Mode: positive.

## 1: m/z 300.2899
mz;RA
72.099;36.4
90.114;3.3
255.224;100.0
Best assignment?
The ion is C18H38NO2+. Some main peaks are unassigned, so the spectrum may be mixed. Retention time: 9.9 min.

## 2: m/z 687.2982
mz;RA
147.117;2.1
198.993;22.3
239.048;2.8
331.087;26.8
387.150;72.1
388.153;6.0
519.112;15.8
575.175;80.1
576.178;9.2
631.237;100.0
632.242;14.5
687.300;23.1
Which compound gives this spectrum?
Losses from the precursor: C4H8 to 631.237. Candidate ion formulas, none certain: C29H52O16P+ 0.14. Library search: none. Retention time: 9.9 min.

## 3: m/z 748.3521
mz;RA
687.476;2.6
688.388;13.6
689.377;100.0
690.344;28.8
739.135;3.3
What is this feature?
Candidate ion formulas, none certain: C33H59NNaO14S+ 0.13. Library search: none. Retention time: 9.9 min.

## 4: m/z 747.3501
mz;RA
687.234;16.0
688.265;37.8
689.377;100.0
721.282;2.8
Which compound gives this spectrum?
Candidate ion formulas, none certain: C34H60KO15+ 0.08. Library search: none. Retention time: 10.0 min.

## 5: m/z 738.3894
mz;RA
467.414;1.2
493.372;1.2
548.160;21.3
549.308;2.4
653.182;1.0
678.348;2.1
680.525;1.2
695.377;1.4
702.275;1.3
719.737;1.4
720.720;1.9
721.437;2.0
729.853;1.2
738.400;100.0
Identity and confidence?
Best ion formula, uncertain: C42H57KN3O6+. Another ion of the same compound would help confirm this. Retention time: 10.7 min.

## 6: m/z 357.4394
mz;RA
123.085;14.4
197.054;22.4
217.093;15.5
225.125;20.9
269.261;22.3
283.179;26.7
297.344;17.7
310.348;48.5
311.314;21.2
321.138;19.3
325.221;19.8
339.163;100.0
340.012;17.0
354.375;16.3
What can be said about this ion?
No formula scored well. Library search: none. Retention time: 10.9 min.

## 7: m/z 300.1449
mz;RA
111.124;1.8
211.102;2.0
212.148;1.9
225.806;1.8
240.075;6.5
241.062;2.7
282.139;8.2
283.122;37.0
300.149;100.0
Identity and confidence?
Candidate ion formulas, none certain: C14H23ClN3O2+ 0.66. Top candidate: [M+H]+ of C14H22ClN3O2. Under C14H23ClN3O2+: fragment formulas: 283.122 C14H20ClN2O2+, 282.139 C14H21ClN3O+, 211.102 C11H16ClN2+. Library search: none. Retention time: 11.6 min.

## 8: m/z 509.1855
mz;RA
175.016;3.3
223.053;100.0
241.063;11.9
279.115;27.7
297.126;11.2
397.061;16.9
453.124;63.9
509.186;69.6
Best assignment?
Reads as metal adduct ion. Estimated probability 0.66. Retention time: 12.1 min.

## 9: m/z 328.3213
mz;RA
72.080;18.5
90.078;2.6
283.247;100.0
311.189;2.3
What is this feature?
The ion is C20H42NO2+. This scan alone may not settle the call. Retention time: 12.4 min.

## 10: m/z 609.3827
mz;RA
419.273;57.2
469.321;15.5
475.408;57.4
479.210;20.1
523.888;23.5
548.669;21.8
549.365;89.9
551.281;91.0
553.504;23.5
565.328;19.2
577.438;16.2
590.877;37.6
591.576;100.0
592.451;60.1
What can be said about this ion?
Losses from the precursor: C2H4O2 to 549.365. No formula scored well. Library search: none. Retention time: 15.1 min.

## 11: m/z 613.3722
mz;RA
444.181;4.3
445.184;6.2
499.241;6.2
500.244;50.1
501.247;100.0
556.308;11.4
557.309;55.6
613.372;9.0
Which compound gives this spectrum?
Losses from the precursor: C4H8 to 557.309. Candidate ion formulas, none certain: C36H53O8+ 0.23. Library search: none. Retention time: 16.4 min.

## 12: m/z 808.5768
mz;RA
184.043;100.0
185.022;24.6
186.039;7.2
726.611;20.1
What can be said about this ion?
Tentatively the lipid PC 38:6 (C46H80NO8P, [M+H]+). What was isolated is the M+2 isotope of that ion. Estimated probability 0.50. Retention time: 18.1 min.

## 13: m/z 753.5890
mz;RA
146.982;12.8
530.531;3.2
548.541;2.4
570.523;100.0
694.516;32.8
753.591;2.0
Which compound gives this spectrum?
Likely the lipid SM 36:1;O2 (C41H83N2O6P, [M+Na]+). Estimated probability 0.87. Retention time: 20.2 min.
Peak assignments: 146.982 = C2H5NaO4P+ | 694.516 = C38H74NNaO6P+ loss of C3H9N | 753.591 = precursor

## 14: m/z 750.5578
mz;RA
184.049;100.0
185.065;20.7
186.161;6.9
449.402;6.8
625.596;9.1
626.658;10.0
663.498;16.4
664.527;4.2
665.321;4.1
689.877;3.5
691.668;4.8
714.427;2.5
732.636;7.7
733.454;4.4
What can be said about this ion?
Candidate ion formulas, none certain: C40H82NO7P2+ 0.14; C40H81NO9P+ 0.08. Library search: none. Retention time: 21.0 min.

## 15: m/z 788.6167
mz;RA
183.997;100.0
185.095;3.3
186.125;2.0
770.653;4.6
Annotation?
Best ion formula, uncertain: C44H87NO8P+. This scan alone may not settle the call. Some main peaks are unassigned, so the spectrum may be mixed. Retention time: 22.1 min.

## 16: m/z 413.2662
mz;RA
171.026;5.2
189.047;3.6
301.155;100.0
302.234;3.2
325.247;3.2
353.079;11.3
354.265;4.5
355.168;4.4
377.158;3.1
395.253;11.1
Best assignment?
Best ion formula, uncertain: C24H38NaO4+. Another ion of the same compound would help confirm this. Retention time: 24.5 min.

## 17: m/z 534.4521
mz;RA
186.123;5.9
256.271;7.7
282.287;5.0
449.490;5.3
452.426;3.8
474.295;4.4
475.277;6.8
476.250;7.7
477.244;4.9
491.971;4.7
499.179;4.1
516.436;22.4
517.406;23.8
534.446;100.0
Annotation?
Best ion formula, uncertain: C33H60NO4+. This scan alone may not settle the call. Retention time: 27.0 min.

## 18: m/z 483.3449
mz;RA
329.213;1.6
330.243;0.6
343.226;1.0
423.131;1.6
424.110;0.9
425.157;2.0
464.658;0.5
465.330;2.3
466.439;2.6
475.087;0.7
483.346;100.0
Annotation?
Best ion formula, uncertain: C29H48NaO4+. Another ion of the same compound would help confirm this. Retention time: 32.5 min.

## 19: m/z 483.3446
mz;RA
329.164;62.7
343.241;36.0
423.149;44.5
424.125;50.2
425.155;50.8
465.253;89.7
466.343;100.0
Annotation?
Best ion formula, uncertain: C29H48NaO4+. Another ion of the same compound would help confirm this. Retention time: 33.0 min.

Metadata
Organism: Homo sapiens
Acquired on: LTQ Velos ETD
This injection: material: cerebrospinal fluid; clinical group: reference population (no known metabolic disease); method: lipidomics LC-MS/MS positive mode
Dataset: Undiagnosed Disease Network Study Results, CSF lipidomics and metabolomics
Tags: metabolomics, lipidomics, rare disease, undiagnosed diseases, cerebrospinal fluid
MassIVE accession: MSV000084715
